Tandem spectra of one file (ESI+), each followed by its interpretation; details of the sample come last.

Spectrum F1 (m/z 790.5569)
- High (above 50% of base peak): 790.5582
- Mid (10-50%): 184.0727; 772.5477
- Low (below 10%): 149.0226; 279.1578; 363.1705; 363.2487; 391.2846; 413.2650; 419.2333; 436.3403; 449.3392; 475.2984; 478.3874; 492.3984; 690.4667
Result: Tentative composition C42H81NO10P+. Class: Glycerophospholipids. RT 3.5 min.
Assigned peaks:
m/z 790.5582 C42H81NO10P+ precursor
m/z 772.5477 C42H79NO9P+ loss of H2O
m/z 478.3874 C29H52NO4+
m/z 449.3392 C24H50O5P+
m/z 436.3403 C26H46NO4+
m/z 413.2650 C19H42O7P+
m/z 391.2846 C24H39O4+
m/z 184.0727 C5H15NO4P+

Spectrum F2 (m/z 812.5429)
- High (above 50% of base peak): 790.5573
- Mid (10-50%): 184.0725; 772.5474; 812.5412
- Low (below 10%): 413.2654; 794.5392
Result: Tentative composition C42H80NNaO10P+. This ion alone may not settle the call. Much of the strong signal is not assigned to this ion. RT 3.5 min.

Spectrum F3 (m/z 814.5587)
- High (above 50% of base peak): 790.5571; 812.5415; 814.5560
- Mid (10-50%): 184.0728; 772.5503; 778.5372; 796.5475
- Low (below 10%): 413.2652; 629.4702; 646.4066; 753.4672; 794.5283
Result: Tentative composition C44H81NO10P+. RT 3.5 min.

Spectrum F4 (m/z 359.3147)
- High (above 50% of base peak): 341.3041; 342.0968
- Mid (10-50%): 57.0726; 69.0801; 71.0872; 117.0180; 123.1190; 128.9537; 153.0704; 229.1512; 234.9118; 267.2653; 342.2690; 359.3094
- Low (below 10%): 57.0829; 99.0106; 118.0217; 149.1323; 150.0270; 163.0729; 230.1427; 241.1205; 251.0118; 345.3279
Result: Likely the lipid MG 18:0 (C21H42O4, [M+H]+). RT 3.6 min.

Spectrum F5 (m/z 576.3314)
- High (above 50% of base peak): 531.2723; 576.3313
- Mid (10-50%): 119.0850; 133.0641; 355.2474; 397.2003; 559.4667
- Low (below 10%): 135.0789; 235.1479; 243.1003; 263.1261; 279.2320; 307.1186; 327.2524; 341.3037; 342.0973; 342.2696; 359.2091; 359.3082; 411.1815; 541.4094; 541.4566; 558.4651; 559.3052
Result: Precursor loses C2H7N to 531.2723. Fragments with one fitting formula: 119.0850 C9H11+. Candidate ion formulas, none certain: C35H46NO6+ 0.26. RT 3.6 min.

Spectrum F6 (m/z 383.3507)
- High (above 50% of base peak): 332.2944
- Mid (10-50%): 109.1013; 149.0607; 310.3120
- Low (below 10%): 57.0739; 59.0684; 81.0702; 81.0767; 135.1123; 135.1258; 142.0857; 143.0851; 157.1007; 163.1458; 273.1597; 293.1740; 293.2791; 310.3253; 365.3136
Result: Ion formula C24H47O3+; adduct and structure open. This scan alone may not settle the call. RT 3.7 min.

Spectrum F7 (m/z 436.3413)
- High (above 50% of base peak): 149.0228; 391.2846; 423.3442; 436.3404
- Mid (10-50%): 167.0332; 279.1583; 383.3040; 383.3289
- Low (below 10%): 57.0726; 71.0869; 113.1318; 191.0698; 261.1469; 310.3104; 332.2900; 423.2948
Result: Tentative composition C26H46NO4+. RT 3.7 min.
Assigned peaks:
m/z 436.3404 C26H46NO4+ precursor
m/z 391.2846 C24H39O4+ loss of C2H7N
m/z 310.3104 C20H40NO+
m/z 279.1583 C16H23O4+
m/z 167.0332 C8H7O4+
m/z 149.0228 C8H5O3+

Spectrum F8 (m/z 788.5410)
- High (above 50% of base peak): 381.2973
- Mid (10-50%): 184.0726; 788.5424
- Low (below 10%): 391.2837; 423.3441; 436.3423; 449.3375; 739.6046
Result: Ion C42H79NO10P+, likely [M+H]+ of C42H78NO10P; structure open. Class: Glycerophospholipids. RT 3.7 min.
Assigned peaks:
m/z 788.5424 C42H79NO10P+ precursor
m/z 436.3423 C26H46NO4+
m/z 391.2837 C24H39O4+
m/z 381.2973 C23H41O4+
m/z 184.0726 C5H15NO4P+

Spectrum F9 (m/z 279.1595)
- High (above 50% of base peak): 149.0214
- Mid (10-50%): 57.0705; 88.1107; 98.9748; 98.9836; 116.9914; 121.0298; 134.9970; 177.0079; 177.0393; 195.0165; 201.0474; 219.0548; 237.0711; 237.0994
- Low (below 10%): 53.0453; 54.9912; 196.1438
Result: Ion C16H23O4+, likely [M+H]+ of C16H22O4; structure open. Much of the strong signal is not assigned to this ion. RT 3.7 min.

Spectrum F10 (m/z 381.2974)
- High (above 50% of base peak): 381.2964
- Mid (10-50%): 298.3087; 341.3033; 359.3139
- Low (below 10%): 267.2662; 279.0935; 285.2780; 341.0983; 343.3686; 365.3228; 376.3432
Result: Ion formula C21H42NaO4+; adduct and structure open. This ion alone may not settle the call. RT 3.7 min.

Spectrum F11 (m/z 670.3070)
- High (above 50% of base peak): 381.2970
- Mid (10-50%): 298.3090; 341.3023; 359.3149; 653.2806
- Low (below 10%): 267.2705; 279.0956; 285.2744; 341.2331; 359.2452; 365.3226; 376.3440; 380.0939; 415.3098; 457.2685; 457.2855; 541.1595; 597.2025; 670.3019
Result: Precursor loses NH3 to 653.2806. Candidate ion formulas, none certain: C32H48NO14+ 0.44. RT 3.7 min.

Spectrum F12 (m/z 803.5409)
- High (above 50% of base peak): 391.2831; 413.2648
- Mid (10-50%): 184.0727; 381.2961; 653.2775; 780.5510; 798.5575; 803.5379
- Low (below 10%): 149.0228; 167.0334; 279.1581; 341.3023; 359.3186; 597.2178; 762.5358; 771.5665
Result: Tentative composition C48H76NaO8+. Class: Benzene and substituted derivatives. RT 3.8 min.
Assigned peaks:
m/z 803.5379 C48H76NaO8+ precursor
m/z 780.5510 C48H76O8+•
m/z 413.2648 C24H38NaO4+
m/z 381.2961 C21H42NaO4+
m/z 341.3023 C21H41O3+
m/z 184.0727 C9H12O4+•
m/z 167.0334 C8H7O4+
m/z 149.0228 C8H5O3+

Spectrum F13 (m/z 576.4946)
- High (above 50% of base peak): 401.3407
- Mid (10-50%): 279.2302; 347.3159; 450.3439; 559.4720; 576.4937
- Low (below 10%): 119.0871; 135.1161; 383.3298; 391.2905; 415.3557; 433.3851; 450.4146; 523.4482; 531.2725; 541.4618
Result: Ion C36H66NO4+, likely [M+NH4]+ of C36H62O4; structure open. This scan alone may not settle the call. RT 3.8 min.
Assigned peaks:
m/z 576.4937 C36H66NO4+ precursor
m/z 559.4720 C36H63O4+ loss of NH3
m/z 541.4618 C36H61O3+ loss of H2O + NH3
m/z 523.4482 C36H59O2+ loss of 2 H2O + NH3
m/z 415.3557 C28H47O2+
m/z 401.3407 C27H45O2+
m/z 347.3159 C20H43O4+
m/z 279.2302 C18H31O2+

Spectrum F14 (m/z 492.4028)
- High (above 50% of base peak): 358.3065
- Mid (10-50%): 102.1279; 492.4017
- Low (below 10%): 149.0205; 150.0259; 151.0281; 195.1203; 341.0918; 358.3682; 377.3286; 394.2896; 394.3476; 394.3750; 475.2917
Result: Fragments with one fitting formula: 102.1279 C6H16N+. Candidate ion formulas, none certain: C30H54NO4+ 0.34. RT 3.9 min.

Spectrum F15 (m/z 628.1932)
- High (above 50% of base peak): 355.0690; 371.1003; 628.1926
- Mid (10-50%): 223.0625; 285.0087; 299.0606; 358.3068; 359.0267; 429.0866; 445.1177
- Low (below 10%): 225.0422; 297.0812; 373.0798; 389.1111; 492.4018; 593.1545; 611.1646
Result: Likely siloxane background ion. RT 3.9 min.

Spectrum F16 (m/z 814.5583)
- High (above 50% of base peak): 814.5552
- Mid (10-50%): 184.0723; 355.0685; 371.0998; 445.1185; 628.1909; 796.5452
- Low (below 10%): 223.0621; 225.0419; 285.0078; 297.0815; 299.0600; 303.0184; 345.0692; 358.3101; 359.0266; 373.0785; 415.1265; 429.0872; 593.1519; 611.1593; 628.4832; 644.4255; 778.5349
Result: Tentative composition C44H81NO10P+. RT 3.9 min.

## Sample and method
Run type: pooled QC
Title: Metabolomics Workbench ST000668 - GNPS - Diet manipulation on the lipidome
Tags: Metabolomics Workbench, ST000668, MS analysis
